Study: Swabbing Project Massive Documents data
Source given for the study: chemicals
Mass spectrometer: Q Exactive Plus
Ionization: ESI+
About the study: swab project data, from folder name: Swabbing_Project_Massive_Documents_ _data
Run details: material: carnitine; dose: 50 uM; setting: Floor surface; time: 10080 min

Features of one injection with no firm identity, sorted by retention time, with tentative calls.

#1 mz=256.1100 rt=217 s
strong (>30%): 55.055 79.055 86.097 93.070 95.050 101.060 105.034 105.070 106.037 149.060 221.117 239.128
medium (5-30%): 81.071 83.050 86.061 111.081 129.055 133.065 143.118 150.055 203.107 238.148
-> Best ion formula, uncertain: C14H14N3O2+. This spectrum alone may not be enough to confirm it.
Structure candidates for C14H13N3O2 [M+H]+, most likely first: 3-(1H-indol-3-ylmethylidene)-6-methylpiperazine-2,5-dione, CC1NC(=O)C(=Cc2c[nH]c3ccccc23)NC1=O (0.28) | not listed (0.72)
Fragment ions: 55.055 C4H7+ | 79.055 C6H7+ | 81.071 C6H9+ | 83.050 C5H7O+ | 86.061 C4H8NO+ | 93.070 C7H9+ | 95.050 C6H7O+ | 101.060 C5H9O2+ | 105.034 C7H5O+ | 105.070 C8H9+ | 133.065 C9H9O+ | 149.060 C9H9O2+ | 150.055 C8H8NO2+ | 203.107 C11H13N3O+•

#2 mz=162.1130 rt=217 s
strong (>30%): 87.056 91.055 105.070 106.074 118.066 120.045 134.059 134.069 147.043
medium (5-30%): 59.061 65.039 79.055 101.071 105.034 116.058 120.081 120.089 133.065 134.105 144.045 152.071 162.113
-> The ion is C7H16NO3+.

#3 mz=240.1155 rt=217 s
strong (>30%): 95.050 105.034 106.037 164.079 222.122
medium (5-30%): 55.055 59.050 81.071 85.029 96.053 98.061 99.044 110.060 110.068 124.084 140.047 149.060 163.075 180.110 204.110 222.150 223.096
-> Fragments with one fitting formula: 81.071 C6H9+, 59.050 C3H7O+, 55.055 C4H7+.
